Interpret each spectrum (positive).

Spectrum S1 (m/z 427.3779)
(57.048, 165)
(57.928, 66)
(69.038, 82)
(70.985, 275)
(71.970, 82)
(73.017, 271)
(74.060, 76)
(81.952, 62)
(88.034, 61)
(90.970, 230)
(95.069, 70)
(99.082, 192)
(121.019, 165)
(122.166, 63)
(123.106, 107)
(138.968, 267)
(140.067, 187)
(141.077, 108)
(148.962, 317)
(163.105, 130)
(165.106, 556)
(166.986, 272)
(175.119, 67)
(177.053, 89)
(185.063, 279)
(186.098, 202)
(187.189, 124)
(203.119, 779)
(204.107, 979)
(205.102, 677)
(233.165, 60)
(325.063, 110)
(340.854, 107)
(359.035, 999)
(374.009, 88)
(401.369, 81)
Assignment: The ion is C26H51O4+. A better scan would help confirm this. Some main peaks are unassigned, so the spectrum may be mixed. tR 49.3 min.

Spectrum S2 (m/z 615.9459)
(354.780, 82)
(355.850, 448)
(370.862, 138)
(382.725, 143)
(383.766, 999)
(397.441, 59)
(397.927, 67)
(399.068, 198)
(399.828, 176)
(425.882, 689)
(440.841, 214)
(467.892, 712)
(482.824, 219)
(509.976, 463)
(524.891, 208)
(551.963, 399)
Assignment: Likely inorganic or metal-containing ion. Estimated probability 0.65. tR 49.3 min.

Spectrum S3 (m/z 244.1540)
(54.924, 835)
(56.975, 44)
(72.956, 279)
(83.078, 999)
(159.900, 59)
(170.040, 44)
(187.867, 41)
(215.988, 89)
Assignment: The ion is C12H22NO4+. A better scan would help confirm this. Some main peaks are unassigned, so the spectrum may be mixed. tR 49.3 min.

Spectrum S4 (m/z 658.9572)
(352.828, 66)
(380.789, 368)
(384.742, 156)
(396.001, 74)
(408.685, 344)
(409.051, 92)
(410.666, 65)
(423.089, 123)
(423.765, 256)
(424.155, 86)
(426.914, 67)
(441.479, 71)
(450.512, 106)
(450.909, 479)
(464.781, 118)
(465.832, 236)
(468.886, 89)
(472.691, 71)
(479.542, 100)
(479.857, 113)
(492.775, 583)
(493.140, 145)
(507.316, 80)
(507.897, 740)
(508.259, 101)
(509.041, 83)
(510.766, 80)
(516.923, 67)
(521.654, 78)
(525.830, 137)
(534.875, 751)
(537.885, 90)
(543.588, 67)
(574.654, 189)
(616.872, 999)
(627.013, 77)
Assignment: Likely inorganic or metal-containing ion. Estimated probability 0.65. tR 49.3 min.

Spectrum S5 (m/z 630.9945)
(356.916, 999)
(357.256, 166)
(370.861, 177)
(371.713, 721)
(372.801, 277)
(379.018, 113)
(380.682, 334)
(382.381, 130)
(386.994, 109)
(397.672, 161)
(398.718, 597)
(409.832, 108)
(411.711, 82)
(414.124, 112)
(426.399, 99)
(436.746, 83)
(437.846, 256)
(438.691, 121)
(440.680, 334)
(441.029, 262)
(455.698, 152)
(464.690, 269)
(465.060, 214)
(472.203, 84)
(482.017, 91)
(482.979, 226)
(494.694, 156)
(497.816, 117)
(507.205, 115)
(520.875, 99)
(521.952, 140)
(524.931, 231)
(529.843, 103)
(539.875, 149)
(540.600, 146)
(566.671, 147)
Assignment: Likely inorganic or metal-containing ion. Estimated probability 0.65. tR 49.4 min.

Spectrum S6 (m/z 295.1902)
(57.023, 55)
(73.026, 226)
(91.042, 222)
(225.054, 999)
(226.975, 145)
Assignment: Likely siloxane background ion. A better scan would help confirm this. Estimated probability 0.93. tR 49.4 min.

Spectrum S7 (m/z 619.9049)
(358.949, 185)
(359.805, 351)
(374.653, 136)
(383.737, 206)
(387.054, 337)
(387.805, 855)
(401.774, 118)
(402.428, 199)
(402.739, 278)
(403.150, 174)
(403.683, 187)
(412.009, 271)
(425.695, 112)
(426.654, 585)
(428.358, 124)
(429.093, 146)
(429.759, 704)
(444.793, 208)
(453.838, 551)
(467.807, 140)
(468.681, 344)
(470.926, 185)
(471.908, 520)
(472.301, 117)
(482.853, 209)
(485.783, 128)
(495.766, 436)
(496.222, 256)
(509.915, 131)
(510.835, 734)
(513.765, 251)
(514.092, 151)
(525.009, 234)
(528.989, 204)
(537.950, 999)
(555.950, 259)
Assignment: Likely inorganic or metal-containing ion. Estimated probability 0.65. tR 49.4 min.

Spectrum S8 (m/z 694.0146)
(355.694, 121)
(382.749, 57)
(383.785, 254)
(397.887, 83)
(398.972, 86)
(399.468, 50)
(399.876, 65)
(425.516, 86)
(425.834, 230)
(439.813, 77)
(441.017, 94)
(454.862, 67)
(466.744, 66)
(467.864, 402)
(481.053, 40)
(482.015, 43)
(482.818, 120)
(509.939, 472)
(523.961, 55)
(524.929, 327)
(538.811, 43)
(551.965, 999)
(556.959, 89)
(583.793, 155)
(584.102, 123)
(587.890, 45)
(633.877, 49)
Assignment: Likely inorganic or metal-containing ion. Estimated probability 0.65. tR 49.4 min.

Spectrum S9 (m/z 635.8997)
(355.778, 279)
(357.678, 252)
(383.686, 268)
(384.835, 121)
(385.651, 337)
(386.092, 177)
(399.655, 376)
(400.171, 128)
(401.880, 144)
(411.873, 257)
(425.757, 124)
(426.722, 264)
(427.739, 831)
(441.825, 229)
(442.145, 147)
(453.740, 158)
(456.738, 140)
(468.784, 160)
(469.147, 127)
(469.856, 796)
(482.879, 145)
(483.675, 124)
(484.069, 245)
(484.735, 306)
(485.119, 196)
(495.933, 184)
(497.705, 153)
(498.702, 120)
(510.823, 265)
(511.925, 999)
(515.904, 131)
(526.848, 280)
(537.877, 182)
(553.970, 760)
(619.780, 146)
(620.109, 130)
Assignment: Likely inorganic or metal-containing ion. Estimated probability 0.65. tR 49.4 min.

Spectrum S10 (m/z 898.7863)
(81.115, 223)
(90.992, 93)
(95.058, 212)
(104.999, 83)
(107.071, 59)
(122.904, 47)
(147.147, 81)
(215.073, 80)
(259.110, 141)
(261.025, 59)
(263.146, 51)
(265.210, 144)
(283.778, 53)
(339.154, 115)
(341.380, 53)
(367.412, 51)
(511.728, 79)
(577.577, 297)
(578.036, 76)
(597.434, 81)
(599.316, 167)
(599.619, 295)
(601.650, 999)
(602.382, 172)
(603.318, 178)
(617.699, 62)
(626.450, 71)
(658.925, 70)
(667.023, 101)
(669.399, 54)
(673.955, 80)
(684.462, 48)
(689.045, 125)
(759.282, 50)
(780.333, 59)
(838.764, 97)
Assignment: The ion is C57H104NO6+. tR 49.4 min.

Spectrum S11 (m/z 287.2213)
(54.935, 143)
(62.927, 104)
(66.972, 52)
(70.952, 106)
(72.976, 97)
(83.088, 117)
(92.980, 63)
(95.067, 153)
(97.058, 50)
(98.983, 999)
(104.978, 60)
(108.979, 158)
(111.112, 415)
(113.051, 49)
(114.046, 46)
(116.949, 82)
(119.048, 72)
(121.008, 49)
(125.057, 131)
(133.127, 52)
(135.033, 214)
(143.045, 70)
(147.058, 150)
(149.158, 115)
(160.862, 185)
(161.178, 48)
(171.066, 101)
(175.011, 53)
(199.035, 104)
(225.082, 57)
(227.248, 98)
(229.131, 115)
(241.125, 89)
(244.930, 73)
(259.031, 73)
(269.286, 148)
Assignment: Ion formula probably C16H31O4+. A better scan would help confirm this. Some main peaks are unassigned, so the spectrum may be mixed. tR 49.4 min.

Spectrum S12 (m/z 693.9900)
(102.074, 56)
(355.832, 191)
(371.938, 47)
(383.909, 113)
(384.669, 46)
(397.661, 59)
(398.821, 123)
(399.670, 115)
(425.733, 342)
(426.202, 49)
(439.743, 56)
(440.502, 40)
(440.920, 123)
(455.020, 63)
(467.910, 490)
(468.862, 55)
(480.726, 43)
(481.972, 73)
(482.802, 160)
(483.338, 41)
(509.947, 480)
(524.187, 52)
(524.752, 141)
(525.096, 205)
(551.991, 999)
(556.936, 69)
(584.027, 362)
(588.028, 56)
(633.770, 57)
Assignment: Likely inorganic or metal-containing ion. Estimated probability 0.65. tR 49.4 min.

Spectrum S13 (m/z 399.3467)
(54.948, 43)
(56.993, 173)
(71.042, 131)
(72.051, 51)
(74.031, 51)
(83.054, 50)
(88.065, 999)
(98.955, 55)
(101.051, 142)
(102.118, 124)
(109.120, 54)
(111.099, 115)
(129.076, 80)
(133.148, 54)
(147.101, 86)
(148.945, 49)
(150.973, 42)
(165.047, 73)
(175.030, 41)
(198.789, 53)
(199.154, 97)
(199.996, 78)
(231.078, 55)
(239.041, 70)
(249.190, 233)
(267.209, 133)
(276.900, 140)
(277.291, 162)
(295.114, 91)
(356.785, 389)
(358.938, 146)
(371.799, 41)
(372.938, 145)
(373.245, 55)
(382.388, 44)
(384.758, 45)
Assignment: Ion formula probably C24H47O4+. Some main peaks are unassigned, so the spectrum may be mixed. tR 49.4 min.

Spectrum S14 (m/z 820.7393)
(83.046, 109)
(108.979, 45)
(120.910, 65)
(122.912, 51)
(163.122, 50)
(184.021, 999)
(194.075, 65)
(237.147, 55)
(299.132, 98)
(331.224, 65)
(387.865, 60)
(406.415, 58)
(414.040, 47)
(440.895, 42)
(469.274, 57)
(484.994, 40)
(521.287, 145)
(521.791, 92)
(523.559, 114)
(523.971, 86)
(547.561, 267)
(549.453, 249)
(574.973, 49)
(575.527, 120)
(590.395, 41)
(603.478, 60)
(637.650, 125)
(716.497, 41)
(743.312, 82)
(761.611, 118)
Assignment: Ion formula probably C51H98NO6+. Some main peaks are unassigned, so the spectrum may be mixed. tR 49.5 min.

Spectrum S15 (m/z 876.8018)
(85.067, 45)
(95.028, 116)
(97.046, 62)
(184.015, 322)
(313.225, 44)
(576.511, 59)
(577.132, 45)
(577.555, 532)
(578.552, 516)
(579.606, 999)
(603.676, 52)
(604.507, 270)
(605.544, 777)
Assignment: Ion formula probably C55H106NO6+. tR 49.5 min.

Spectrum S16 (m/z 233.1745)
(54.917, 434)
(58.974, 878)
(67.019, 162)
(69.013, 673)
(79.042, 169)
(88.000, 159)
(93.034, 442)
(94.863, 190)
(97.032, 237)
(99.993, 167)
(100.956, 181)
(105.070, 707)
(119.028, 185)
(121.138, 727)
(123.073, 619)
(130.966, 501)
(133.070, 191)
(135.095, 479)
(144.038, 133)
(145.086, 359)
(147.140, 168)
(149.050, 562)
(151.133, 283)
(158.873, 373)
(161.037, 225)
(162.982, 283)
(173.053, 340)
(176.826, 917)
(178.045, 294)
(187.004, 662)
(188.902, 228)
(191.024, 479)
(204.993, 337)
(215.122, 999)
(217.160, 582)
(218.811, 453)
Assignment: Not annotated. tR 49.5 min.

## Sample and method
Source: Homo sapiens
Instrument: Orbitrap Eclipse
Material: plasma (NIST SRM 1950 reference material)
Method: MS/MS in quadrupole linear ion trap
Project: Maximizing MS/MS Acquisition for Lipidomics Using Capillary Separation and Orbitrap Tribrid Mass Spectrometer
Keywords: lipidomics, nanoLC, tribrid instrument
MassIVE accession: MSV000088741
